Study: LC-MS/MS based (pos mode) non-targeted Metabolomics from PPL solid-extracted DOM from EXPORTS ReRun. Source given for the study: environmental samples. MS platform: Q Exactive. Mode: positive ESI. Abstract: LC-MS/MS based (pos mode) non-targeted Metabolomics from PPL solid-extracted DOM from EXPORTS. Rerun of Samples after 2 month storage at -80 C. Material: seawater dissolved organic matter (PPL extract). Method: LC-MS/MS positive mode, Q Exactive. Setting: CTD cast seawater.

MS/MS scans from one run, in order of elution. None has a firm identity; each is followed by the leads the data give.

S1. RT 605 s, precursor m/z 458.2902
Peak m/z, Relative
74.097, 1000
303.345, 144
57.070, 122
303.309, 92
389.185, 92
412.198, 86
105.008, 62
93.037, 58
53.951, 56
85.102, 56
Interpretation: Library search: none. Ranked ion formulas (unconfirmed): C27H40NO5+, score 0.28. Small ions: 74.097 C4H12N+, 57.070 C4H9+.

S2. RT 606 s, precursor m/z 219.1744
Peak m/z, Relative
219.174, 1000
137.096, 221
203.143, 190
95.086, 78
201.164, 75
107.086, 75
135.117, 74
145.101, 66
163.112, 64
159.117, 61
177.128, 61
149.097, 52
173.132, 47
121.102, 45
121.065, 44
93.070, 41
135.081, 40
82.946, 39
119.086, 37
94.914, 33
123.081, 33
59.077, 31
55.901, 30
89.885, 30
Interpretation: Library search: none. Ranked ion formulas (unconfirmed): C15H23O+, score 0.97. Assuming C15H23O+: fragment formulas: 203.143 C14H19O+, 201.164 C15H21+, 177.128 C12H17O+, 173.132 C13H17+, 163.112 C11H15O+, 159.117 C12H15+, 149.097 C10H13O+, 145.101 C11H13+, 137.096 C9H13O+, 135.117 C10H15+, 135.081 C9H11O+, 123.081 C8H11O+, 121.102 C9H13+, 121.065 C8H9O+, 119.086 C9H11+, 107.086 C8H11+, 95.086 C7H11+, 93.070 C7H9+. Mass differences fit H2O to 201.164, C3H6 to 177.128, C2H6O to 173.132, C4H8 to 163.112.

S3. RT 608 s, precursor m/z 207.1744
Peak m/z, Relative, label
207.174, 1000, C14H23O+ precursor
115.964, 495, 
133.975, 287, 
109.102, 227, C8H13+
137.096, 188, C9H13O+
95.086, 180, C7H11+
80.948, 146, 
119.086, 146, C9H11+
123.080, 126, C8H11O+
69.071, 125, C5H9+
81.070, 113, C6H9+
165.091, 106, 
151.112, 102, C10H15O+
189.164, 99, C14H21+
109.065, 90, C7H9O+
178.098, 88, 
133.101, 83, C10H13+
151.075, 83, 
83.050, 81, C5H7O+
105.070, 72, C8H9+
147.117, 68, C11H15+
149.132, 66, 
165.128, 62, C11H17O+
123.117, 60, C9H15+
161.133, 59, C12H17+
84.054, 57, 
107.085, 56, C8H11+
149.096, 52, C10H13O+
Interpretation: Likely formula C14H22O ([M+H]+, ion C14H23O+).

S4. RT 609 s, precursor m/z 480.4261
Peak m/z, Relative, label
74.097, 1000, 
57.071, 119, C4H9+
195.123, 54, C8H19O5+
133.085, 36, 
437.942, 33, 
459.880, 32, 
Interpretation: Tentative composition C26H58NO6+. A better scan would help confirm this.

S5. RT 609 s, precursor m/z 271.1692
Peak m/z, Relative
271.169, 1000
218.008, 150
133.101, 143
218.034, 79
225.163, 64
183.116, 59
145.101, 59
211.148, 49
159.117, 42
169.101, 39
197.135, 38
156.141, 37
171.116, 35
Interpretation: Tentative composition C18H23O2+.

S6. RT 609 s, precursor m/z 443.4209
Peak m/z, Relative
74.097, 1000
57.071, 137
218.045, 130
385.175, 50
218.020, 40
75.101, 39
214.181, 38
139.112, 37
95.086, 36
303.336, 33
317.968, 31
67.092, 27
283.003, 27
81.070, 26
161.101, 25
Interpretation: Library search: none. Ranked ion formulas (unconfirmed): C26H55N2O3+, score 0.46. Small ions: 74.097 C4H12N+.

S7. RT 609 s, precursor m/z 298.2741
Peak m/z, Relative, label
284.030, 1000, 
81.070, 823, C6H9+
57.071, 772, C4H9+
95.086, 755, C7H11+
71.086, 688, C5H11+
69.071, 675, C5H9+
109.101, 501, C8H13+
141.128, 474, C9H17O+
74.097, 452, 
83.086, 434, C6H11+
263.236, 364, 
123.117, 328, C9H15+
282.052, 325, 
280.263, 318, 
133.101, 303, C10H13+
267.999, 295, 
111.117, 288, C8H15+
97.102, 275, C7H13+
267.890, 242, 
274.807, 225, 
67.055, 219, C5H7+
266.021, 215, 
55.055, 215, C4H7+
222.865, 200, 
Interpretation: Ion formula C18H36NO2+; adduct and structure open.

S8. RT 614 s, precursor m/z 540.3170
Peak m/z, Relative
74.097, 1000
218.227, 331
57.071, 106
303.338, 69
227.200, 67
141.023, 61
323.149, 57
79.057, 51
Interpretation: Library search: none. Formula: undetermined. Small ions: 74.097 C4H12N+, 57.071 C4H9+.
